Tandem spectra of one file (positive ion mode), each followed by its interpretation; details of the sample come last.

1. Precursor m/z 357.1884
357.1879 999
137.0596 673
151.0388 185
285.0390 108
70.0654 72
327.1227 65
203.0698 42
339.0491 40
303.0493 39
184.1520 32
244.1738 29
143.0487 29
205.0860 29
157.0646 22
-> Small ions: 137.0596 C8H9O2+, 70.0654 C4H8N+. Elutes at 3.4 min.

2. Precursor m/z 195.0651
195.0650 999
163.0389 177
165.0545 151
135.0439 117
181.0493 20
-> Likely formula C10H10O4 ([M+H]+, ion C10H11O4+). Elutes at 3.6 min.
Candidates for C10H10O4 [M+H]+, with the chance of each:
- 30% Methyl 2,5-dihydroxycinnamate, COC(=O)C=Cc1cc(O)ccc1O
- 70% other
Fragment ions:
- 195.0650 C10H11O4+ (precursor)
- 181.0493 C9H9O4+ (loss of CH2)
- 165.0545 C9H9O3+ (loss of CH2O)
- 163.0389 C9H7O3+ (loss of CH4O)
- 135.0439 C8H7O2+ (loss of C2H4O2)

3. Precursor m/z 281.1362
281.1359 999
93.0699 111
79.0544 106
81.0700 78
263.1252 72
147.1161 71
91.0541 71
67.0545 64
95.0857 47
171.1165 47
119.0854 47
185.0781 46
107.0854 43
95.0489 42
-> Tentative composition C13H22NaO5+. Another ion of the same compound would help confirm this. Elutes at 3.6 min.
Fragment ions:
- 281.1359 C13H22NaO5+ (precursor)
- 263.1252 C13H20NaO4+ (loss of H2O)
- 185.0781 C7H14NaO4+ (loss of C6H8O)
- 119.0854 C9H11+
- 107.0854 C8H11+
- 95.0857 C7H11+
- 95.0489 C6H7O+
- 93.0699 C7H9+
- 91.0541 C7H7+
- 81.0700 C6H9+
- 79.0544 C6H7+
- 67.0545 C5H7+

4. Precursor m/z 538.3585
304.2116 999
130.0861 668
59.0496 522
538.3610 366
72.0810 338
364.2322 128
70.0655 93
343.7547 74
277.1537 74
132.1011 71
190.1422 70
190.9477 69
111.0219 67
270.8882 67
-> Tentative formulas, best first: C26H52NO10+, score 0.76. Under C26H52NO10+: peaks explained: 364.2322 C17H34NO7+, 304.2116 C15H30NO5+, 59.0496 C3H7O+. Elutes at 3.5 min.

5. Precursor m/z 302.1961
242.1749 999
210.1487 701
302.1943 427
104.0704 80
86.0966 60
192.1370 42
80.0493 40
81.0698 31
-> Likely formula C15H27NO5 ([M+H]+, ion C15H28NO5+). Elutes at 3.4 min.
Fragment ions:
- 302.1943 C15H28NO5+ (precursor)
- 242.1749 C13H24NO3+ (loss of C2H4O2)
- 210.1487 C12H20NO2+ (loss of C3H8O3)
- 104.0704 C4H10NO2+
- 86.0966 C5H12N+
- 80.0493 C5H6N+

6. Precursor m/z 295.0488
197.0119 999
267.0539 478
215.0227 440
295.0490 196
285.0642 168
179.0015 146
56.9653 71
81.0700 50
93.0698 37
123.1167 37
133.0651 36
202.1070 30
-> Reads as metal adduct ion. Elutes at 3.5 min.

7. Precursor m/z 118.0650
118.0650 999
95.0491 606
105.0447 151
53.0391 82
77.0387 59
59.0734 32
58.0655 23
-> Tentative composition C8H8N+. Elutes at 3.4 min.

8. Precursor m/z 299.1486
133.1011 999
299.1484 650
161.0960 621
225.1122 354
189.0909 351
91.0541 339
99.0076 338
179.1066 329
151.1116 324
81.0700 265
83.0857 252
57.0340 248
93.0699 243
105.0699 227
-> Likely formula C15H22O6 ([M+H]+, ion C15H23O6+). Elutes at 3.4 min.
Fragment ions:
- 299.1484 C15H23O6+ (precursor)
- 225.1122 C12H17O4+ (loss of C3H6O2)
- 189.0909 C12H13O2+
- 179.1066 C11H15O2+
- 161.0960 C11H13O+
- 151.1116 C10H15O+
- 105.0699 C8H9+
- 99.0076 C4H3O3+
- 93.0699 C7H9+
- 91.0541 C7H7+
- 83.0857 C6H11+
- 81.0700 C6H9+
- 57.0340 C3H5O+

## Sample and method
Source given for the study: environmental samples
Mass spectrometer: Q Exactive
Sample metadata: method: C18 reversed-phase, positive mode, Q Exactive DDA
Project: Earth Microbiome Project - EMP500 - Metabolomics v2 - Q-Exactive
